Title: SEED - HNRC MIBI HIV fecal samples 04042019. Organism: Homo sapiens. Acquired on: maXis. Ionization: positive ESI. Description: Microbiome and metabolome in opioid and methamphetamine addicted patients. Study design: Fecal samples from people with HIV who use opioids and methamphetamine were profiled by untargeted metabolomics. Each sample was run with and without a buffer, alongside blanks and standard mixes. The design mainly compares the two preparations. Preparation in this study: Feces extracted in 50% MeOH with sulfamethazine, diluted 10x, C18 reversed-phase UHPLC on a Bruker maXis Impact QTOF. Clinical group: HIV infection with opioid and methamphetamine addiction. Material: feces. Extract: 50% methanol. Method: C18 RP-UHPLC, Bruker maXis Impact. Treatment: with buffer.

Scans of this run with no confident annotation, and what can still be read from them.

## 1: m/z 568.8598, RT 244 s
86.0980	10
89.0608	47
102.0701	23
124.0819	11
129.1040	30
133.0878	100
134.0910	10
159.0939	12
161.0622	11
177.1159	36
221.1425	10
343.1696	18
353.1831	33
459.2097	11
By mass alone: 129.1040 C6H13N2O+, 89.0608 C4H9O2+, 86.0980 C5H12N+. Formula: undetermined. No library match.

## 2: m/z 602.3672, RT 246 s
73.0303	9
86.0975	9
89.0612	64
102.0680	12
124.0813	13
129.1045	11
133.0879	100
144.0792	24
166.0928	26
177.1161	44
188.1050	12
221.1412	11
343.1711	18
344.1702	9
By mass alone: 89.0612 C4H9O2+, 86.0975 C5H12N+. Formula: undetermined. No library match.

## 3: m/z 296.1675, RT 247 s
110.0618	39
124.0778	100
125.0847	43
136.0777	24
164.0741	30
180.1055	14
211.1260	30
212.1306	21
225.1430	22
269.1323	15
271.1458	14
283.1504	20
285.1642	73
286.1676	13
By mass alone: 110.0618 C6H8NO+. Formula: undetermined. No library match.

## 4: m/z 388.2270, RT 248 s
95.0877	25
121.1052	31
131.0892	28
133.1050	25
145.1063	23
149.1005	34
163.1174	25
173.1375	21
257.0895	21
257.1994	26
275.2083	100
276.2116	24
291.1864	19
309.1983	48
Formula: undetermined. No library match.

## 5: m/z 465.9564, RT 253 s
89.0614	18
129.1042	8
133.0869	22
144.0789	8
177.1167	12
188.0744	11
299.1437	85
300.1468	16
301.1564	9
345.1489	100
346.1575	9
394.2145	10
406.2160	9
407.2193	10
By mass alone: 129.1042 C6H13N2O+, 89.0614 C4H9O2+. Formula: undetermined. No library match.

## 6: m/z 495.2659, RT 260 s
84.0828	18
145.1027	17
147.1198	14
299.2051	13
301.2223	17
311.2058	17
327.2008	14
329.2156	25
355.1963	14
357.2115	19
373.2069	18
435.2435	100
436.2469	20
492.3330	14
Mass differences fit C2H4O2 to 435.2435. By mass alone: 145.1027 C11H13+. Formula: undetermined. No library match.

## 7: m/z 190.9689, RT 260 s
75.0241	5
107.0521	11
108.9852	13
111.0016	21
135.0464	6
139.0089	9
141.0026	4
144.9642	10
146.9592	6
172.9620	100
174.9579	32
Likely inorganic or metal-containing ion. A better scan would help confirm this.

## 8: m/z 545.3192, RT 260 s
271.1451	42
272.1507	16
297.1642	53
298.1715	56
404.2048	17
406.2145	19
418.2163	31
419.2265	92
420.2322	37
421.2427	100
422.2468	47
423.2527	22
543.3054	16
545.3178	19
Formula: undetermined. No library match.

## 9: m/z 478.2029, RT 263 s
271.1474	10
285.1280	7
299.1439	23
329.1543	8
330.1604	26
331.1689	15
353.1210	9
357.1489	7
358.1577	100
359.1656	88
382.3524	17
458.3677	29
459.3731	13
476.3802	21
Candidate ion formulas, none certain: C31H28NO4+ (score 0.24, explains 72%); C28H32NO4S+ (score 0.10, explains 78%). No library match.

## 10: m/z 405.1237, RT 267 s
81.0700	4	C6H9+
164.0722	4
211.0232	6
237.1502	5
263.0877	5
301.1602	5
357.0694	14
372.0880	4
375.0771	100	C20H12KN6+ (loss of C2H6)
376.0764	14
389.0920	5	C21H14KN6+ (loss of CH4)
390.0951	15
391.0952	4
405.1219	32	C22H18KN6+ precursor
[M+K]+ of C22H18N6; best candidate, uncertain: Rilpivirine, Cc1cc(C=CC#N)cc(C)c1Nc1ccnc(Nc2ccc(C#N)cc2)n1. Another ion of the same compound would help confirm this.

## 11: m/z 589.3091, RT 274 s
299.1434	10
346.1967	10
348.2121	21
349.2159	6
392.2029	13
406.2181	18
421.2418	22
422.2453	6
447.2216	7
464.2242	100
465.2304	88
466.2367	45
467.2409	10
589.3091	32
Candidate ion formulas, none certain: C26H45N4O11+ (score 0.41, explains 100%); C31H45N2O9+ (score 0.19, explains 100%). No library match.

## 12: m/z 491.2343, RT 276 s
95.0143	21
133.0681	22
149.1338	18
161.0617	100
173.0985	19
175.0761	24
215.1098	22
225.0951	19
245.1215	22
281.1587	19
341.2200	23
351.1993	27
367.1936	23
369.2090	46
By mass alone: 149.1338 C11H17+, 95.0143 C5H3O2+. Formula: undetermined. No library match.

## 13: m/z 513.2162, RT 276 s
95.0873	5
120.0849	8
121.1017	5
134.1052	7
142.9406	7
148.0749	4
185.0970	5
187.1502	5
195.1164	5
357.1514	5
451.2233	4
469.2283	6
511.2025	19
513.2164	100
Mass differences fit CO2 to 469.2283. By mass alone: 121.1017 C9H13+, 95.0873 C7H11+. Formula: undetermined. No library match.

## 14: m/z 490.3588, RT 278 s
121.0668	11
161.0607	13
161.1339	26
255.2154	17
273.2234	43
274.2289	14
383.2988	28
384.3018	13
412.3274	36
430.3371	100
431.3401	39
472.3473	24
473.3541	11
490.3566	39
Mass differences fit H2O to 472.3473, C2H4O2 to 430.3371. By mass alone: 161.1339 C12H17+. Formula: undetermined. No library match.

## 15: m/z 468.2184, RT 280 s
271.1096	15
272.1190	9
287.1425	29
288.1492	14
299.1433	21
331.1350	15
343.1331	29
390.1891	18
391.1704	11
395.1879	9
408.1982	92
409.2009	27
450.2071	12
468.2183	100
Ion C25H30N3O6+, likely [M+H]+ of C25H29N3O6; structure open.

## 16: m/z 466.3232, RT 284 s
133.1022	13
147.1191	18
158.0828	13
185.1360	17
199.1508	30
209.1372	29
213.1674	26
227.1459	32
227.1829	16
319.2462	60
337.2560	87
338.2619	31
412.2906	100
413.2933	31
Mass differences fit 3 H2O to 412.2906. By mass alone: 133.1022 C10H13+. Formula: undetermined. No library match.

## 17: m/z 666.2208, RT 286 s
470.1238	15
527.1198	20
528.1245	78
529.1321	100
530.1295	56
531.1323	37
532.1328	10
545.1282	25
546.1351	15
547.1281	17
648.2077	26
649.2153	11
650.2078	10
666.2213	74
Candidate ion formulas, none certain: C33H37N3O10P+ (score 0.20, explains 95%). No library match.

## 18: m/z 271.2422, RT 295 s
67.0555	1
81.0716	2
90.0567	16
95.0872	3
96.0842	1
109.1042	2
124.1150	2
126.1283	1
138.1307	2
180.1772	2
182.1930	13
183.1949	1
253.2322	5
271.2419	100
Mass differences fit H2O to 253.2322. By mass alone: 95.0872 C7H11+, 81.0716 C6H9+, 67.0555 C5H7+. Formula: undetermined. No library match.

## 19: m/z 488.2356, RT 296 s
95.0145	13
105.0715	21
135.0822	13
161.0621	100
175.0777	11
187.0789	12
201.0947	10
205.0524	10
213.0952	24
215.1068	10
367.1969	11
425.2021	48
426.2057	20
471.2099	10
Mass differences fit NH3 to 471.2099. By mass alone: 135.0822 C9H11O+, 105.0715 C8H9+. Formula: undetermined. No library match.

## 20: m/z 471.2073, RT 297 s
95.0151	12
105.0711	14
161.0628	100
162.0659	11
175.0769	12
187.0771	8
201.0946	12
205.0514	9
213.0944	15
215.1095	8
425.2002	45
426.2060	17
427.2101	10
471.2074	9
By mass alone: 105.0711 C8H9+. Candidate ion formulas, none certain: C24H31N4O4S+ (score 0.09, explains 94%). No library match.

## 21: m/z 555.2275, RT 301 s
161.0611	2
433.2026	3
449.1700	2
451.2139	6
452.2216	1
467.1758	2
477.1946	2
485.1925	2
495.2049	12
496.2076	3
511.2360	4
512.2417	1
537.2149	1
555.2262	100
Candidate ion formulas, none certain: C36H31N2O4+ (score 0.14, explains 91%); C28H35N4O6S+ (score 0.12, explains 96%). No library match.

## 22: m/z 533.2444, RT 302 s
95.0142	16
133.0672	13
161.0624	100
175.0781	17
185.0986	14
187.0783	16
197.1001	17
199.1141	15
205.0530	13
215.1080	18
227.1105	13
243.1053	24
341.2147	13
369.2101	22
By mass alone: 95.0142 C5H3O2+. Formula: undetermined. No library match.

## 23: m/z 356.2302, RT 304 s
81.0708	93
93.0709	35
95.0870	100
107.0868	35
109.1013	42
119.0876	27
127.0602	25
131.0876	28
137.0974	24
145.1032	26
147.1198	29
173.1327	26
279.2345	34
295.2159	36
By mass alone: 107.0868 C8H11+, 95.0870 C7H11+, 93.0709 C7H9+, 81.0708 C6H9+. Formula: undetermined. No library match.

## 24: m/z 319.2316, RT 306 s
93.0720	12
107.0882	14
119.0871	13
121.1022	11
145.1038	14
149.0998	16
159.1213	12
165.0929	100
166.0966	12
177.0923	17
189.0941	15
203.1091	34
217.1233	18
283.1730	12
By mass alone: 119.0871 C9H11+. Candidate ion formulas, none certain: C17H35O3S+ (score 0.39, explains 64%). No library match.

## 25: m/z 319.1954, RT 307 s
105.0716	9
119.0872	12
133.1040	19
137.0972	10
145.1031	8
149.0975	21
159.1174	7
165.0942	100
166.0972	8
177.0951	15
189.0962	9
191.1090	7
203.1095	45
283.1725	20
By mass alone: 159.1174 C12H15+, 119.0872 C9H11+. Candidate ion formulas, none certain: C16H31O4S+ (score 0.13, explains 85%). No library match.

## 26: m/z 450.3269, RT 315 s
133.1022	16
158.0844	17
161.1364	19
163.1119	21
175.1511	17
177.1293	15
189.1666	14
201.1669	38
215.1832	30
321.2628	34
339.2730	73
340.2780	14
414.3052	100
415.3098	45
Tentative composition C27H45O5+. What was isolated is the M+1 isotope of that ion.

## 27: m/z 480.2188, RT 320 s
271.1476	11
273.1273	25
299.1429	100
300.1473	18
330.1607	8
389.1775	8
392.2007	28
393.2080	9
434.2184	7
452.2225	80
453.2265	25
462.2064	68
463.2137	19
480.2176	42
Candidate ion formulas, none certain: C24H35NO7P+ (score 0.13, explains 89%). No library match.

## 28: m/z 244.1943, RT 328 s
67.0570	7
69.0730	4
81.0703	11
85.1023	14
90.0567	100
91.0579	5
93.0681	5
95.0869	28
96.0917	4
By mass alone: 95.0869 C7H11+, 90.0567 C3H8NO2+. Formula: undetermined. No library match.

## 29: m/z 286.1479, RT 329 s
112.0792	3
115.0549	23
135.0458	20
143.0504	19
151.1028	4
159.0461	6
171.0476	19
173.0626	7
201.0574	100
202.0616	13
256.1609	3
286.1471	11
Candidate ion formulas, none certain: C14H24NO3S+ (score 0.41, explains 73%). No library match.
